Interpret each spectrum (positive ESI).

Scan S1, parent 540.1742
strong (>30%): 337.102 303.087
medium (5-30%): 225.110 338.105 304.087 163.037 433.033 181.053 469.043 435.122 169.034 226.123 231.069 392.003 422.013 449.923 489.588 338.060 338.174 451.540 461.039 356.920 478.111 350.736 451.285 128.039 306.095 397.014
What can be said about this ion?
Formula candidates: C24H30NO13+, score 0.10. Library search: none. Retention time: 120 s.

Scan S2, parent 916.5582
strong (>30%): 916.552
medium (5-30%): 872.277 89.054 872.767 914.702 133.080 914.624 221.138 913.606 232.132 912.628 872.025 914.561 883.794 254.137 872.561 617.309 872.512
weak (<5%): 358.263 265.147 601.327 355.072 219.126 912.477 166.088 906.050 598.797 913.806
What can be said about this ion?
Precursor loses CO2 to 872.561. No confident formula. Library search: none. Retention time: 321 s.

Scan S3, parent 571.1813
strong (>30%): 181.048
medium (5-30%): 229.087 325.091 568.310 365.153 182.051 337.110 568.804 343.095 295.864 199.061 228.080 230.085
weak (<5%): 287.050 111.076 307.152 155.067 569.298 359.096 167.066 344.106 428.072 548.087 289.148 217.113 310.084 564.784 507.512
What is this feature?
Ion C29H31O12+, likely [M+H]+ of C29H30O12; structure open. Estimated probability 0.81. Retention time: 174 s.
Structure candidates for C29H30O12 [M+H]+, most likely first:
  COc1cc(C(=O)OCC2OC(Oc3cc(O)cc(C=Cc4ccc(O)cc4)c3)C(O)C(O)C2O)cc(OC)c1O 0.38
  not listed 0.62
Fragment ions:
  181.048 C9H9O4+
  229.087 C14H13O3+
  307.152 C17H23O5+
  325.091 C15H17O8+
  337.110 C13H21O10+
  343.095 C22H15O4+
  365.153 C26H21O2+

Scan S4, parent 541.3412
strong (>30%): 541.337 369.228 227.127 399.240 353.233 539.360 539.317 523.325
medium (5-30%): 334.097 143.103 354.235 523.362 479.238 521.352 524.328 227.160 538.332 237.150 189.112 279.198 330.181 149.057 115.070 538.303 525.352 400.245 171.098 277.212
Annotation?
Precursor loses H2O to 523.325. No confident formula. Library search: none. Retention time: 249 s.

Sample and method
Source: Homo sapiens
Acquired on: maXis
Material: skin
Clinical group: healthy
Study: DrugMetabolism
MassIVE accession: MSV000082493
